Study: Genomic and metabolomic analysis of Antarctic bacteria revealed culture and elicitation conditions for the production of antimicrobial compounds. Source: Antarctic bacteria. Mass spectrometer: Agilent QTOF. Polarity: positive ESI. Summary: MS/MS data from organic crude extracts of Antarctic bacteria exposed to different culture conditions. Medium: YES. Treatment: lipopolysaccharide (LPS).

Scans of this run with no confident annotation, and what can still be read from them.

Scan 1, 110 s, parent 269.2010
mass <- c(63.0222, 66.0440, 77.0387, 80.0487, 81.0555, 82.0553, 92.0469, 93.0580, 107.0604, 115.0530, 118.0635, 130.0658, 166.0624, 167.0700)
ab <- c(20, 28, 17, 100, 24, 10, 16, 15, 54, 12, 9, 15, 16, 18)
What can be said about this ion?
Peaks explained: 130.0658 C9H8N+, 115.0530 C9H7+, 107.0604 C6H7N2+, 80.0487 C5H6N+, 77.0387 C6H5+, 63.0222 C5H3+. [M+H]+ of C18H24N2, probably 6PPD, CC(C)CC(C)Nc1ccc(Nc2ccccc2)cc1. Estimated probability 0.86.
Ranked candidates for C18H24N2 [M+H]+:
  6PPD, CC(C)CC(C)Nc1ccc(Nc2ccccc2)cc1 (0.86)
  4-N-hexan-2-yl-1-N-phenylbenzene-1,4-diamine, CCCCC(C)Nc1ccc(Nc2ccccc2)cc1 (0.04)
  other (0.10)

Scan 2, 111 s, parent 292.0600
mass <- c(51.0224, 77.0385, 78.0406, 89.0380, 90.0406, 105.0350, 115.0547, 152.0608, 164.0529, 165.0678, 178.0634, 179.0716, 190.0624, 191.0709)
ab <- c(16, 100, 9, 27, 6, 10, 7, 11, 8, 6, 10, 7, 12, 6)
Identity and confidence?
Small ions: 115.0547 C9H7+, 77.0385 C6H5+. Formula candidates: C14H14NO4S+, score 0.11.

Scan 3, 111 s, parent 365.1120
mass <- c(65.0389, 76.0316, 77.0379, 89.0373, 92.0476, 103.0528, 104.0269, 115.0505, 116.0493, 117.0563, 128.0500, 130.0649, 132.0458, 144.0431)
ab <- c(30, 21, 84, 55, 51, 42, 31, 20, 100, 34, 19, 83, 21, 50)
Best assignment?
Small ions: 130.0649 C9H8N+, 116.0493 C8H6N+, 65.0389 C5H5+. Often a marker: 130.0649 (indole methylene); isomers are possible.

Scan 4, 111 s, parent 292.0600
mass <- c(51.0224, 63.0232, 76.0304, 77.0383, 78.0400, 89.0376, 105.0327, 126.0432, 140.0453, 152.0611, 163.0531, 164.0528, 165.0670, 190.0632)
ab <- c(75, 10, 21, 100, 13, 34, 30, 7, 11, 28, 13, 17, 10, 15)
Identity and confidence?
Small ions: 63.0232 C5H3+. Formula candidates: C12H15NNaO4S+, score 0.11.

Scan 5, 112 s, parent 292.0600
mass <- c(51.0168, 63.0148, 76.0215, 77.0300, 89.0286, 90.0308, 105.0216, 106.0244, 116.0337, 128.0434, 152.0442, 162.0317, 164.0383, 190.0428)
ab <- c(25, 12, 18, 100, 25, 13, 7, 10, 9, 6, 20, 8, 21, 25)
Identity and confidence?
Small ions: 116.0337 C4H6NO3+. Formula candidates: C12H15NNaO4S+, score 0.08.

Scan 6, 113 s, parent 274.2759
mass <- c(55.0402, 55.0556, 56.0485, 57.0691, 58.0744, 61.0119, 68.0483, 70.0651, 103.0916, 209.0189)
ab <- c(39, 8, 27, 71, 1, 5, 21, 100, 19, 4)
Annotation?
[M+H]+ of C16H35NO2; probably Lauryldiethanolamine, CCCCCCCCCCCCN(CCO)CCO or a near isomer. Class: Organonitrogen compounds. Estimated probability 0.82.
Ranked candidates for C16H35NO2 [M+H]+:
  Lauryldiethanolamine, CCCCCCCCCCCCN(CCO)CCO (0.82)
  other (0.18)

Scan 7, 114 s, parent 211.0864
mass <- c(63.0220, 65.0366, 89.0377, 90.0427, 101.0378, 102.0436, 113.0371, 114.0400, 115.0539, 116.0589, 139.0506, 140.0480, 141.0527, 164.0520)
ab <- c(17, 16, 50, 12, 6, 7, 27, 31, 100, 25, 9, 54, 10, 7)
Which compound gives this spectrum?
Ion C13H11N2O+, likely [M+H]+ of C13H10N2O; structure open. Estimated probability 0.87.

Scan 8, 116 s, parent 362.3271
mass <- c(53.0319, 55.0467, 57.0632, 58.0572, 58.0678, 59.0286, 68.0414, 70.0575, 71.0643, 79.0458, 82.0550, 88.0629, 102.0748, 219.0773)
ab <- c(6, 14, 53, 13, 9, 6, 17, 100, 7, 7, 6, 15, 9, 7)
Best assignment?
The ion is C20H44NO4+. A better scan would help confirm this. Much of the strong signal is not assigned to this ion.

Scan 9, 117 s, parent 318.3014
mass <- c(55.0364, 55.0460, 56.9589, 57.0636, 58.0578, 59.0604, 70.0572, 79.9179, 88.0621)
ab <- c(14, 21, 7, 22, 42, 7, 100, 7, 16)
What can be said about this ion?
Tentative composition C18H40NO3+. A better scan would help confirm this. Much of the strong signal is not assigned to this ion.

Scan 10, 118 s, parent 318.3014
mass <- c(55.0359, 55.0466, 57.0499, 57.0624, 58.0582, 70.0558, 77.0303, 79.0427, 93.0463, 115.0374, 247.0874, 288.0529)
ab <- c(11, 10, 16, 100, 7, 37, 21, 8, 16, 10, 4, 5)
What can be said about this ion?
Tentative composition C18H40NO3+. A better scan would help confirm this. Much of the strong signal is not assigned to this ion.

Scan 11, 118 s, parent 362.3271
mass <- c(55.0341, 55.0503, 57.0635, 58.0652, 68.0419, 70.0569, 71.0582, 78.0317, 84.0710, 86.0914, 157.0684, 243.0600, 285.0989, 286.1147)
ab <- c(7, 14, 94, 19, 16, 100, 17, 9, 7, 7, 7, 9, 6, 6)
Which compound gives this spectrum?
Tentative composition C20H44NO4+. A better scan would help confirm this. Much of the strong signal is not assigned to this ion.

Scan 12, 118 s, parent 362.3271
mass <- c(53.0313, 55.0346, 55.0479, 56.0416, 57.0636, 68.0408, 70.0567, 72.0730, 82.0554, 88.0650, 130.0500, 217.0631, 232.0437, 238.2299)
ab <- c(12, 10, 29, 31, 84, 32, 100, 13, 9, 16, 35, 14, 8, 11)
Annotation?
Tentative composition C20H44NO4+. A better scan would help confirm this. Much of the strong signal is not assigned to this ion.

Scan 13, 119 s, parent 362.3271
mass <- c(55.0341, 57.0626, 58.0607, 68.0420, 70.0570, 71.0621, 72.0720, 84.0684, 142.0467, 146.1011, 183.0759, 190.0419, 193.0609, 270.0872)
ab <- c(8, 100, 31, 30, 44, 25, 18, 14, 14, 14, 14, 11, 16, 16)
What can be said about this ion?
Tentative composition C20H44NO4+. A better scan would help confirm this. Much of the strong signal is not assigned to this ion.

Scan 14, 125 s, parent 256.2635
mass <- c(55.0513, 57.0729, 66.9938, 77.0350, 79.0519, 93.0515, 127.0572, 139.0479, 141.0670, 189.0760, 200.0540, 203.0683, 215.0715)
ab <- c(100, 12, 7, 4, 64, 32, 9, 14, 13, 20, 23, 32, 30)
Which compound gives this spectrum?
The ion is C16H34NO+. A better scan would help confirm this. Much of the strong signal is not assigned to this ion.

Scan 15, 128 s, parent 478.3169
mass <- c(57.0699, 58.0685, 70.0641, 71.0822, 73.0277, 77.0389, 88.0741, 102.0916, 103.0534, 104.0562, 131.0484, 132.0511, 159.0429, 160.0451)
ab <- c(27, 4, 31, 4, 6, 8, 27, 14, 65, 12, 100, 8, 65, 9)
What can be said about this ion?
Small ions: 88.0741 C4H10NO+, 70.0641 C4H8N+, 57.0699 C4H9+. Often a marker: 70.0641 (proline immonium); isomers are possible.

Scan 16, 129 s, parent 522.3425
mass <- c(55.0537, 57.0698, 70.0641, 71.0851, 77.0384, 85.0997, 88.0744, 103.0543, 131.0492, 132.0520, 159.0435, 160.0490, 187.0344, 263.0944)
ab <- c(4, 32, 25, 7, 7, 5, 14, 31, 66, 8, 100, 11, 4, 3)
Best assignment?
Small ions: 103.0543 C8H7+, 70.0641 C4H8N+, 57.0698 C4H9+. Often a marker: 70.0641 (proline immonium); isomers are possible.

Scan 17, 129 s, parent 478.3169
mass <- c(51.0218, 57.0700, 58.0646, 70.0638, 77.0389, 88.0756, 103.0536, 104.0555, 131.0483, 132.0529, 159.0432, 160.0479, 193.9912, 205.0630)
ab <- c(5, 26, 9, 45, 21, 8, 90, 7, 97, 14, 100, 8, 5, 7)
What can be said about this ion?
Small ions: 77.0389 C6H5+, 70.0638 C4H8N+, 57.0700 C4H9+. Often a marker: 70.0638 (proline immonium); isomers are possible.

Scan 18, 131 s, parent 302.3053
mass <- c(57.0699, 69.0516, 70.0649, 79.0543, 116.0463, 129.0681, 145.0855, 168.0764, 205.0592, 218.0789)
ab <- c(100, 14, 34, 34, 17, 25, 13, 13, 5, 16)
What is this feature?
Main product ions: 79.0543 C6H7+, 57.0699 C4H9+. Tentative composition C18H40NO2+. Estimated probability 0.66.

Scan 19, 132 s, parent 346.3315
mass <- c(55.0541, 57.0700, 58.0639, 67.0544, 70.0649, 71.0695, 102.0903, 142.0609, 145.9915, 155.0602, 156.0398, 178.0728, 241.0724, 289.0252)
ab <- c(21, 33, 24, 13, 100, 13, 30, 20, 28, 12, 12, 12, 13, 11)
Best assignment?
[M+H]+ of C20H43NO3; a weak lead is 2-[2-(2-hydroxyethoxy)ethyl-tetradecylamino]ethanol, CCCCCCCCCCCCCCN(CCO)CCOCCO or something close to it. A better scan would help confirm this. Estimated probability 0.50.

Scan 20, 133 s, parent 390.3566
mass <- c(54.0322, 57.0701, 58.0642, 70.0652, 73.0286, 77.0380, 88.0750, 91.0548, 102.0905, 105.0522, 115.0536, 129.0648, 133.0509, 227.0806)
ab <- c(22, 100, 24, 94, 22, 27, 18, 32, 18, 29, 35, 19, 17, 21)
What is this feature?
Small ions: 91.0548 C7H7+, 70.0652 C4H8N+, 57.0701 C4H9+. Often a marker: 91.0548 (benzyl or tropylium), 70.0652 (proline immonium); isomers are possible. Formula candidates: C22H48NO4+, score 0.51.

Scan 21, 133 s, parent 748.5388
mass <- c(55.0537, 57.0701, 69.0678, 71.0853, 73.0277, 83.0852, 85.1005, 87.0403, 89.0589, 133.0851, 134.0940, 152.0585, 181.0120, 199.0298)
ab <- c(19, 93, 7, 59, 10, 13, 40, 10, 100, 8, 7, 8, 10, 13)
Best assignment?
[M+NH4]+ of C36H74O14; a weak lead is CCCCCCCCCCOCCOCCOCCOCCOCCOCCOCCOCCOCCOCCOCCOCCOCCO or something close to it. Class: Organooxygen compounds. A better scan would help confirm this. Estimated probability 0.51.
Ranked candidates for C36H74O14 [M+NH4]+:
  CCCCCCCCCCOCCOCCOCCOCCOCCOCCOCCOCCOCCOCCOCCOCCOCCO (0.30)
  other (0.70)

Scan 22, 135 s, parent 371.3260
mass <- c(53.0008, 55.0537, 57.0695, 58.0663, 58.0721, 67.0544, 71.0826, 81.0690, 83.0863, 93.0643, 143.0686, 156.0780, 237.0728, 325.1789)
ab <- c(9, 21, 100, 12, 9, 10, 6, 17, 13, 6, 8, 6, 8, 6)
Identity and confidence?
Fragments: 81.0690 C6H9+, 57.0695 C4H9+, 55.0537 C4H7+. Tentative composition C21H43N2O3+. Estimated probability 0.74.

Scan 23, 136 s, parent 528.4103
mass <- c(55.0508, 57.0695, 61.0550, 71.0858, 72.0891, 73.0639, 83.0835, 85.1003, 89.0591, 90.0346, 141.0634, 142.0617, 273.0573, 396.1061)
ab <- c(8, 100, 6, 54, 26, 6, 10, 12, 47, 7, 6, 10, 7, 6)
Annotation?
Peaks explained: 89.0591 C4H9O2+, 85.1003 C6H13+, 71.0858 C5H11+, 57.0695 C4H9+. [M+NH4]+ of C26H54O9; a weak lead is CCCCCCCCCCOCCOCCOCCOCCOCCOCCOCCOCCO or something close to it. Estimated probability 0.56.
Ranked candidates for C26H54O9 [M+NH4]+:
  CCCCCCCCCCOCCOCCOCCOCCOCCOCCOCCOCCO (0.56)
  other (0.44)

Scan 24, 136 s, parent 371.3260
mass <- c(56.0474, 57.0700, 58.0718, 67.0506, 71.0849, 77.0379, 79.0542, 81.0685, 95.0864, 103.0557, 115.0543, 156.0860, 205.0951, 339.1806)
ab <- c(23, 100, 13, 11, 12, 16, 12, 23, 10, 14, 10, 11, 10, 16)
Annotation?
Fragment formulas: 81.0685 C6H9+, 79.0542 C6H7+, 77.0379 C6H5+, 57.0700 C4H9+. Tentative composition C21H43N2O3+. Estimated probability 0.60.

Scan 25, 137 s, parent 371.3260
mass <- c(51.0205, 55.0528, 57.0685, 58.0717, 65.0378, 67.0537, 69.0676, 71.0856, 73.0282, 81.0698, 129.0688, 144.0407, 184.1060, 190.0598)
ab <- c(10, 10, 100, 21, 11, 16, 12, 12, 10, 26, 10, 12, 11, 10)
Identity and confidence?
The ion is C21H43N2O3+. A better scan would help confirm this. Estimated probability 0.95.

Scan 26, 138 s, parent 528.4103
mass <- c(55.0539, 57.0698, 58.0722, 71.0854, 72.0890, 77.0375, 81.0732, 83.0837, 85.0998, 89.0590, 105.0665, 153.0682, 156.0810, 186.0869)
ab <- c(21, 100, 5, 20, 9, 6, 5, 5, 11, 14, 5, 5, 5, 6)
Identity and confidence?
Peaks explained: 71.0854 C5H11+, 57.0698 C4H9+, 55.0539 C4H7+. [M+NH4]+ of C26H54O9; a weak lead is CCCCCCCCCCOCCOCCOCCOCCOCCOCCOCCOCCO or something close to it. Class: Organooxygen compounds. Estimated probability 0.58.
Ranked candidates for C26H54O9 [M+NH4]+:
  CCCCCCCCCCOCCOCCOCCOCCOCCOCCOCCOCCO (0.58)
  other (0.42)

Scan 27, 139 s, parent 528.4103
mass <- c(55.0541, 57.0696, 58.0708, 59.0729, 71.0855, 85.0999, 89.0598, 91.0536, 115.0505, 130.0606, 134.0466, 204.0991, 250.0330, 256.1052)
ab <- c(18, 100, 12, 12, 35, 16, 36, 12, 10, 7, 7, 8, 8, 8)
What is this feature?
[M+NH4]+ of C26H54O9; a weak lead is CCCCCCCCCCOCCOCCOCCOCCOCCOCCOCCOCCO or something close to it. Class: Organooxygen compounds. Estimated probability 0.56.
Ranked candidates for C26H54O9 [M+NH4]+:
  CCCCCCCCCCOCCOCCOCCOCCOCCOCCOCCOCCO (0.56)
  other (0.44)

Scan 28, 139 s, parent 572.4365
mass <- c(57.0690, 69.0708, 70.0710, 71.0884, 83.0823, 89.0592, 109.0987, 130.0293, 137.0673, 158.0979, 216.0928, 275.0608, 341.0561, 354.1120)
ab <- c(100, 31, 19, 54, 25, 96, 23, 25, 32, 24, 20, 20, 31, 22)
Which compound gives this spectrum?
Assigned ions: 89.0592 C4H9O2+, 69.0708 C5H9+, 57.0690 C4H9+. Tentative composition C28H62NO10+.

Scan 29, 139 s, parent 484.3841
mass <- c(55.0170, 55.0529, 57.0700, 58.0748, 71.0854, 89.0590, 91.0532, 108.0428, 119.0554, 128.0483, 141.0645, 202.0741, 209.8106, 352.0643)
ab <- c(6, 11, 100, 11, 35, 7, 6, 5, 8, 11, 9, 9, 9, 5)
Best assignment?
Ion C24H54NO8+, likely [M+NH4]+ of C24H50O8; structure open. Class: Organooxygen compounds. A better scan would help confirm this. Estimated probability 0.89.
Ranked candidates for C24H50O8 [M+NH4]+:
  CCCCCCCCCCOCCOCCOCCOCCOCCOCCOCCO (0.39)
  other (0.61)
